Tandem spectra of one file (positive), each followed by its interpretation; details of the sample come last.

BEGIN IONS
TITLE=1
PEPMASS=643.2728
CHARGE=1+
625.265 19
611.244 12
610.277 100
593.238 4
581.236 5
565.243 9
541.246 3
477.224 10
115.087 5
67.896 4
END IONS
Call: Ion formula probably C35H39N4O8+. RT = 22.9 min

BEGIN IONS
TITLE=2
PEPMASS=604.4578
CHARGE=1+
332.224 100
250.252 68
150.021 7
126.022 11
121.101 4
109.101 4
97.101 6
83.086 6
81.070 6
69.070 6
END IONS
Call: Ion C33H66NO6S+, likely [M+H]+ of C33H65NO6S; structure open. RT = 23.4 min.
Fragment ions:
- 332.224 C17H34NO3S+
- 250.252 C17H32N+
- 150.021 C4H8NO3S+
- 126.022 C2H8NO3S+
- 121.101 C9H13+
- 109.101 C8H13+
- 97.101 C7H13+
- 83.086 C6H11+
- 81.070 C6H9+
- 69.070 C5H9+
Structure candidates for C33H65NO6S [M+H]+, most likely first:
- CC(C)CCCCCCCCCC=CC(O)C(CS(=O)(=O)O)NC(=O)C(O)CCCCCCCCCCCC(C)C (in silico), p=0.16
- none of these, p=0.84

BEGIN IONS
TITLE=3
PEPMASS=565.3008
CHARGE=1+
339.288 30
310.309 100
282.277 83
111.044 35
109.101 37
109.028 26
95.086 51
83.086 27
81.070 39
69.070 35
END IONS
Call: Fragments with one fitting formula: 111.044 C6H7O2+, 109.101 C8H13+, 109.028 C6H5O2+, 95.086 C7H11+, 83.086 C6H11+, 81.070 C6H9+, 69.070 C5H9+. No confident formula. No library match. RT = 23.1 min

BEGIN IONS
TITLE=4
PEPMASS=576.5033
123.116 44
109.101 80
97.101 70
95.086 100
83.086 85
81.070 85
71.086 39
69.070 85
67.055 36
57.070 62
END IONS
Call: Ion formula probably C37H67O4+. What was isolated is the M+1 isotope of that ion. RT = 23.8 min

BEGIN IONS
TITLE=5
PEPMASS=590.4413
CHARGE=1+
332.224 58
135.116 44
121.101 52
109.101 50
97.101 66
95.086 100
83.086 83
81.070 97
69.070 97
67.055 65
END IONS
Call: Ion C32H64NO6S+, likely [M+H]+ of C32H63NO6S; structure open. RT = 23.4 min.
Fragment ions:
- 332.224 C17H34NO3S+
- 135.116 C10H15+
- 121.101 C9H13+
- 109.101 C8H13+
- 97.101 C7H13+
- 95.086 C7H11+
- 83.086 C6H11+
- 81.070 C6H9+
- 69.070 C5H9+
- 67.055 C5H7+

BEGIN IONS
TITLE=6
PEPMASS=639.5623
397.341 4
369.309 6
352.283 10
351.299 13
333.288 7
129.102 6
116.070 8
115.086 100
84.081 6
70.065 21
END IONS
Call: Ion C38H75N2O5+, likely [M+H]+ of C38H74N2O5; structure open. RT = 23.4 min.
Fragment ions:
- 397.341 C23H45N2O3+
- 369.309 C21H41N2O3+
- 352.283 C21H38NO3+
- 351.299 C21H39N2O2+
- 333.288 C21H37N2O+
- 129.102 C6H13N2O+
- 116.070 C5H10NO2+
- 115.086 C5H11N2O+
- 84.081 C5H10N+
- 70.065 C4H8N+
Structure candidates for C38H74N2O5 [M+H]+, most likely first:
- CCCCCCCCCCCCCCCCC(=O)OC(CCCCCCCCCCCCC)CC(=O)NC(CCCN)C(=O)O (in silico), p=0.08
- CCCCCCCCCCCCCCCCC(=O)OC(CCCCCCCC)CCCCCCC(=O)NC(CCCN)C(=O)O, p=0.03
- CC(C)CCCCCCCCCCCCCC(=O)OC(CCCCCCCCCCC(C)C)CC(=O)NC(CCCN)C(=O)O (in silico), p=0.03
- none of these, p=0.86

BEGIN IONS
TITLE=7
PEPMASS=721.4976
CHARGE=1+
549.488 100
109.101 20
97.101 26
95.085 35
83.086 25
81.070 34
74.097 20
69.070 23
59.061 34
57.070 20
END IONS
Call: Ion C38H74O10P+, likely [M+H]+ of C38H73O10P; structure open. RT = 23.3 min.
Fragment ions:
- 549.488 C35H65O4+
- 109.101 C8H13+
- 97.101 C7H13+
- 95.085 C7H11+
- 83.086 C6H11+
- 81.070 C6H9+
- 69.070 C5H9+
- 57.070 C4H9+

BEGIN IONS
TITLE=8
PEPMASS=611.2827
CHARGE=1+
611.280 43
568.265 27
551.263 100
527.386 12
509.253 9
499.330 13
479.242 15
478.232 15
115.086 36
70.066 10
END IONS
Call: Ion formula probably C35H39N4O6+. Likely class: Tetrapyrroles and derivatives. RT = 22.9 min.
Fragment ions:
- 611.280 C35H39N4O6+ precursor
- 568.265 C33H36N4O5+•
- 551.263 C33H35N4O4+
- 509.253 C31H33N4O3+
- 478.232 C27H32N3O5+
- 115.086 C5H11N2O+
- 70.066 C4H8N+
Structure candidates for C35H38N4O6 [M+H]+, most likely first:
- CCC1=C(C)C2=Cc3[nH]c(C=c4[nH]c5c(c4CCC(=O)O)CCCC4=C(CC)C(=O)N=C4C=5)c(CCC(=O)O)c3CCN2C1=O, p=0.05
- CCC1=C2CCCc3c(CCC(=O)O)c(=Cc4[nH]c5c(c4CCC(=O)O)CCCC4=C(CC)C(=O)NC4=C5)[nH]c3=CC2=NC1=O, p=0.05
- CCC1=C2CCn3c(c(C)c(CCC(=O)O)c3=Cc3[nH]c4c(c3CCC(=O)O)CCCC3=C(CC)C(=O)NC3=C4)=CC2=NC1=O, p=0.04
- none of these, p=0.86

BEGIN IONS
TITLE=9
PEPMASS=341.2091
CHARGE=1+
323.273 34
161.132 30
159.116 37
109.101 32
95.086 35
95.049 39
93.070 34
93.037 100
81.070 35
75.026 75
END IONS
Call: Ion formula probably C22H29O3+. RT = 22.9 min.
Fragment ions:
- 161.132 C12H17+
- 159.116 C12H15+
- 109.101 C8H13+
- 95.086 C7H11+
- 95.049 C6H7O+
- 93.070 C7H9+
- 81.070 C6H9+

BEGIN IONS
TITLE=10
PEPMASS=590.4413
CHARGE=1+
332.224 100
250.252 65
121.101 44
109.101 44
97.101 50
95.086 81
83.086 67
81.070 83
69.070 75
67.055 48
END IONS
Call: Ion C32H64NO6S+, likely [M+H]+ of C32H63NO6S; structure open. RT = 23.1 min.
Fragment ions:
- 332.224 C17H34NO3S+
- 250.252 C17H32N+
- 121.101 C9H13+
- 109.101 C8H13+
- 97.101 C7H13+
- 95.086 C7H11+
- 83.086 C6H11+
- 81.070 C6H9+
- 69.070 C5H9+
- 67.055 C5H7+

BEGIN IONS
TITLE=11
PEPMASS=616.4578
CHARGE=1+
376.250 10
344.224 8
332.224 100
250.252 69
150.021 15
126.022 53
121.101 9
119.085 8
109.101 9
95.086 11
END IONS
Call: Ion formula probably C34H66NO6S+. RT = 22.9 min.
Fragment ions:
- 376.250 C19H38NO4S+
- 344.224 C18H34NO3S+
- 332.224 C17H34NO3S+
- 250.252 C17H32N+
- 150.021 C4H8NO3S+
- 126.022 C2H8NO3S+
- 121.101 C9H13+
- 119.085 C9H11+
- 109.101 C8H13+
- 95.086 C7H11+
Structure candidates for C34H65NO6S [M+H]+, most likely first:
- CC(C)CCCCCCCCCC=CC(O)C(CS(=O)(=O)O)NC(=O)CC(=O)CCCCCCCCCCCC(C)C (in silico), p=0.13
- none of these, p=0.87

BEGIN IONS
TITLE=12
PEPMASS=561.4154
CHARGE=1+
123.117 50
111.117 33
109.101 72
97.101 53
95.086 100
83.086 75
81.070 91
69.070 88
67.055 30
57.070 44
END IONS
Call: Ion formula probably C31H61O6S+. Another ion of the same compound would help confirm this. RT = 22.9 min.
Fragment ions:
- 123.117 C9H15+
- 111.117 C8H15+
- 109.101 C8H13+
- 97.101 C7H13+
- 95.086 C7H11+
- 83.086 C6H11+
- 81.070 C6H9+
- 69.070 C5H9+
- 67.055 C5H7+
- 57.070 C4H9+

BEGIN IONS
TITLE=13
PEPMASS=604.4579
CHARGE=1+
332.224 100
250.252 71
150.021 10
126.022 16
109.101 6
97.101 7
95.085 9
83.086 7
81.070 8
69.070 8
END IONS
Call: Ion C33H66NO6S+, likely [M+H]+ of C33H65NO6S; structure open. RT = 23.0 min.
Fragment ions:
- 332.224 C17H34NO3S+
- 250.252 C17H32N+
- 150.021 C4H8NO3S+
- 126.022 C2H8NO3S+
- 109.101 C8H13+
- 97.101 C7H13+
- 95.085 C7H11+
- 83.086 C6H11+
- 81.070 C6H9+
- 69.070 C5H9+
Structure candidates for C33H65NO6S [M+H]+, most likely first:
- CC(C)CCCCCCCCCC=CC(O)C(CS(=O)(=O)O)NC(=O)C(O)CCCCCCCCCCCC(C)C (in silico), p=0.16
- none of these, p=0.84

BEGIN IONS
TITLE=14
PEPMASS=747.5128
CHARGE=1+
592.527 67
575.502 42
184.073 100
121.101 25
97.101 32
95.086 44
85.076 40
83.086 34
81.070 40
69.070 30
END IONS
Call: Fragments with one fitting formula: 121.101 C9H13+, 97.101 C7H13+, 95.086 C7H11+, 85.076 C4H9N2+, 83.086 C6H11+, 81.070 C6H9+, 69.070 C5H9+. Ranked ion formulas (unconfirmed): C42H71N2O9+ 0.13. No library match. RT = 23.6 min

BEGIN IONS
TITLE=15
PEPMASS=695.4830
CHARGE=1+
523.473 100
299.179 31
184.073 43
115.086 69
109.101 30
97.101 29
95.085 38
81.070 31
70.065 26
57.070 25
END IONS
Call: Fragments with one fitting formula: 115.086 C5H11N2O+, 109.101 C8H13+, 97.101 C7H13+, 95.085 C7H11+, 81.070 C6H9+, 70.065 C4H8N+, 57.070 C4H9+. Commonly read as 70.065 (proline immonium), though other structures fit. Ranked ion formulas (unconfirmed): C35H71N2O9S+ 0.20. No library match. RT = 23.6 min

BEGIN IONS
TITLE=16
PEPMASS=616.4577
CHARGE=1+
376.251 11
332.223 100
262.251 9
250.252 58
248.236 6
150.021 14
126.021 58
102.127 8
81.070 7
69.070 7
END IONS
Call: Ion formula probably C34H66NO6S+. RT = 23.5 min.
Fragment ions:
- 376.251 C19H38NO4S+
- 332.223 C17H34NO3S+
- 250.252 C17H32N+
- 248.236 C17H30N+
- 150.021 C4H8NO3S+
- 126.021 C2H8NO3S+
- 102.127 C6H16N+
- 81.070 C6H9+
- 69.070 C5H9+
Structure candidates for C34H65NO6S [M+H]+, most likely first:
- CC(C)CCCCCCCCCC=CC(O)C(CS(=O)(=O)O)NC(=O)CC(=O)CCCCCCCCCCCC(C)C (in silico), p=0.13
- none of these, p=0.87

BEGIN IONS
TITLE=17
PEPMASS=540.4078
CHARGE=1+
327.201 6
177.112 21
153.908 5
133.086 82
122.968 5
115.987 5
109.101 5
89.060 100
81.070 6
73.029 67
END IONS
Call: Ion C27H58NO9+, likely [M+NH4]+ of C27H54O9; structure open. RT = 23.5 min.
Fragment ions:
- 327.201 C14H31O8+
- 177.112 C8H17O4+
- 133.086 C6H13O3+
- 109.101 C8H13+
- 89.060 C4H9O2+
- 81.070 C6H9+
- 73.029 C3H5O2+
Structure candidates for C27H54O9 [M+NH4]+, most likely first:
- CCCCCCCCCCCCC(=O)OCCOCCOCCOCCOCCOCCOCCO (in silico), p=0.13
- none of these, p=0.87

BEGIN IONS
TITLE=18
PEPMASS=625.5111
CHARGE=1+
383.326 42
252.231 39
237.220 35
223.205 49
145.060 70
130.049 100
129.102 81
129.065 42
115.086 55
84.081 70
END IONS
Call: Ion C36H69N2O6+, likely [M+H]+ of C36H68N2O6; structure open. RT = 23.5 min.
Fragment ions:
- 383.326 C22H43N2O3+
- 252.231 C16H30NO+
- 237.220 C16H29O+
- 223.205 C15H27O+
- 145.060 C5H9N2O3+
- 130.049 C5H8NO3+
- 129.102 C6H13N2O+
- 129.065 C5H9N2O2+
- 115.086 C5H11N2O+
- 84.081 C5H10N+

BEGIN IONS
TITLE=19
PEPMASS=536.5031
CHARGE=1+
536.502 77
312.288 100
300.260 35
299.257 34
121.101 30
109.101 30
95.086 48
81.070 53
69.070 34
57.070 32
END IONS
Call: Ion formula probably C34H66NO3+. A better scan would help confirm this. RT = 23.7 min.
Fragment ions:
- 536.502 C34H66NO3+ precursor
- 312.288 C19H38NO2+
- 299.257 C18H35O3+
- 121.101 C9H13+
- 109.101 C8H13+
- 95.086 C7H11+
- 81.070 C6H9+
- 69.070 C5H9+
- 57.070 C4H9+

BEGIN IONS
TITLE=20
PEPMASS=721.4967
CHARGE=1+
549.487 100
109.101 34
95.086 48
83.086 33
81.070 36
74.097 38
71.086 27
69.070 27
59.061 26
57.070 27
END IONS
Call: Ion C38H74O10P+, likely [M+H]+ of C38H73O10P; structure open. Likely class: Glycerophospholipids. RT = 22.9 min.
Fragment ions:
- 549.487 C35H65O4+
- 109.101 C8H13+
- 95.086 C7H11+
- 83.086 C6H11+
- 81.070 C6H9+
- 71.086 C5H11+
- 69.070 C5H9+
- 57.070 C4H9+

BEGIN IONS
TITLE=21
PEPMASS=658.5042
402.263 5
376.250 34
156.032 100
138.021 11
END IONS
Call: Ion formula probably C36H69N2O8+. What was isolated is the M+1 isotope of that ion. RT = 23.6 min

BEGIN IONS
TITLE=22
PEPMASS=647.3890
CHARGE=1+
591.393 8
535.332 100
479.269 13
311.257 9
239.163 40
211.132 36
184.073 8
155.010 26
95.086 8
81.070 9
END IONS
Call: Fragments with one fitting formula: 95.086 C7H11+, 81.070 C6H9+. No confident formula. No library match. RT = 23.2 min

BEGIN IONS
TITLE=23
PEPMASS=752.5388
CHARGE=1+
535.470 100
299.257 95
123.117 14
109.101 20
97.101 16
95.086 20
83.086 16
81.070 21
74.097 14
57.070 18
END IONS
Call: Ion formula probably C39H79NO10P+. RT = 23.7 min.
Fragment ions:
- 535.470 C34H63O4+
- 299.257 C18H35O3+
- 123.117 C9H15+
- 109.101 C8H13+
- 97.101 C7H13+
- 95.086 C7H11+
- 83.086 C6H11+
- 81.070 C6H9+
- 57.070 C4H9+

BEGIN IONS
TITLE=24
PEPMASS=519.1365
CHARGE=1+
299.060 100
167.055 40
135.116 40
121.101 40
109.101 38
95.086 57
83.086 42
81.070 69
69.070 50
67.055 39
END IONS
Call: Fragments with one fitting formula: 135.116 C10H15+, 121.101 C9H13+, 109.101 C8H13+, 95.086 C7H11+, 83.086 C6H11+, 81.070 C6H9+, 69.070 C5H9+, 67.055 C5H7+. No confident formula. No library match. RT = 23.1 min

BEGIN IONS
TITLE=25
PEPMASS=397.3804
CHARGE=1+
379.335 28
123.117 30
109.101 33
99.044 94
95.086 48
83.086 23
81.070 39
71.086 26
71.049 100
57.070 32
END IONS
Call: Composition C29H49+; not identified further. Likely class: Steroids and steroid derivatives. A better scan would help confirm this. RT = 23.6 min.
Fragment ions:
- 123.117 C9H15+
- 109.101 C8H13+
- 95.086 C7H11+
- 83.086 C6H11+
- 81.070 C6H9+
- 71.086 C5H11+
- 57.070 C4H9+

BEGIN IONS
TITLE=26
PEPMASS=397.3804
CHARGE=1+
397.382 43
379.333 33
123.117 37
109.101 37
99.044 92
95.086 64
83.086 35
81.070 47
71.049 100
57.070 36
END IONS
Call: Composition C29H49+; not identified further. Likely class: Steroids and steroid derivatives. A better scan would help confirm this. RT = 23.0 min.
Fragment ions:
- 397.382 C29H49+ precursor
- 123.117 C9H15+
- 109.101 C8H13+
- 95.086 C7H11+
- 83.086 C6H11+
- 81.070 C6H9+
- 57.070 C4H9+

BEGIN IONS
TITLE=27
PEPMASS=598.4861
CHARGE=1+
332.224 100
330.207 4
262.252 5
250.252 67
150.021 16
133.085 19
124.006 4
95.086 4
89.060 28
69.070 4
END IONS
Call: Ion formula probably C31H68NO9+. Some main peaks are unassigned, so the spectrum may be mixed. RT = 23.3 min

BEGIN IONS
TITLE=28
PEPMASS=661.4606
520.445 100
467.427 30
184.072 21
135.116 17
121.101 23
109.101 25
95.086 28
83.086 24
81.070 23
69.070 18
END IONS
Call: Ion formula probably C35H67NO8P+. What was isolated is the M+1 isotope of that ion. RT = 23.8 min

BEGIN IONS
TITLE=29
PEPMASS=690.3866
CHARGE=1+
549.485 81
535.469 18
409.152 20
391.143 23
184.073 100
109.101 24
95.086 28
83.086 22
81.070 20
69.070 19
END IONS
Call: Fragments with one fitting formula: 109.101 C8H13+, 95.086 C7H11+, 83.086 C6H11+, 81.070 C6H9+, 69.070 C5H9+. No confident formula. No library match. RT = 23.3 min

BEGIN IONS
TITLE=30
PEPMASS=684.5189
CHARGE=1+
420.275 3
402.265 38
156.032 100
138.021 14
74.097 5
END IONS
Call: Ion C39H74NO6S+, likely [M+H]+ of C39H73NO6S; structure open. RT = 23.9 min.
Fragment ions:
- 402.265 C21H40NO4S+
- 156.032 C3H10NO4S+
- 138.021 C3H8NO3S+
- 74.097 C4H12N+
Structure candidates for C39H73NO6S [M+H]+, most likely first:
- CCCCCCCCC=CCCCCCCCC(=O)NC(COC(=O)CCCCCCCC=CCCCCCCCC)CS(=O)(=O)O (in silico), p=0.08
- CCCCCCCCC=CCCCCCCCC(=O)N(CC(O)CS(=O)(=O)O)C(=O)CCCCCCCC=CCCCCCCCC (in silico), p=0.03
- none of these, p=0.89

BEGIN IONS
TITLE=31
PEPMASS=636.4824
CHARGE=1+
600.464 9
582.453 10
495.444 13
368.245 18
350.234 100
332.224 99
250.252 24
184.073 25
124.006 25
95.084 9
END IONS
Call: Ion formula probably C34H70NO7S+. RT = 23.4 min.
Fragment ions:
- 600.464 C34H66NO5S+
- 582.453 C34H64NO4S+
- 368.245 C17H38NO5S+
- 350.234 C17H36NO4S+
- 332.224 C17H34NO3S+
- 250.252 C17H32N+
- 184.073 C9H12O4+•
- 124.006 C2H6NO3S+
- 95.084 C7H11+

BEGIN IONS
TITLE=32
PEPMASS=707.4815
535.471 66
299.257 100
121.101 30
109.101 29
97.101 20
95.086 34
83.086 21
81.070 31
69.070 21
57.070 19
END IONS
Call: Ion C37H72O10P+, likely [M+H]+ of C37H71O10P; structure open. Likely class: Glycerophospholipids. RT = 23.5 min.
Fragment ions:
- 535.471 C34H63O4+
- 299.257 C18H35O3+
- 121.101 C9H13+
- 109.101 C8H13+
- 97.101 C7H13+
- 95.086 C7H11+
- 83.086 C6H11+
- 81.070 C6H9+
- 69.070 C5H9+
- 57.070 C4H9+

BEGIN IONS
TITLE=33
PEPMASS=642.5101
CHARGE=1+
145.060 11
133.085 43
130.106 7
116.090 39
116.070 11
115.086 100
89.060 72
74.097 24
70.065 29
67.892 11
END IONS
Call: Fragments with one fitting formula: 145.060 C5H9N2O3+, 116.070 C5H10NO2+, 115.086 C5H11N2O+, 89.060 C4H9O2+, 74.097 C4H12N+, 70.065 C4H8N+. Commonly read as 89.060 (polyethylene glycol unit), 70.065 (proline immonium), though other structures fit. No confident formula. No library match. RT = 23.2 min

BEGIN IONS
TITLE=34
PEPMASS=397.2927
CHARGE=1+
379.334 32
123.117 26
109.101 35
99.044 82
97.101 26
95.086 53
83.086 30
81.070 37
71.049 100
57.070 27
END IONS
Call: Ion formula probably C23H41O5+. RT = 23.4 min.
Fragment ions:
- 123.117 C9H15+
- 109.101 C8H13+
- 99.044 C5H7O2+
- 97.101 C7H13+
- 95.086 C7H11+
- 83.086 C6H11+
- 81.070 C6H9+
- 71.049 C4H7O+
- 57.070 C4H9+

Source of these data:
Source: Erythrobacter aquimaris
Instrument: Q Exactive Plus
Preparation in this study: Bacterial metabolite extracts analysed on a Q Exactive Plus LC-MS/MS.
Material: bacterial metabolite extract
Setting: Wadden Sea isolate
Project: microbeMASST submission MPI Bremen
Keywords: Bacteria, Metabolite extract
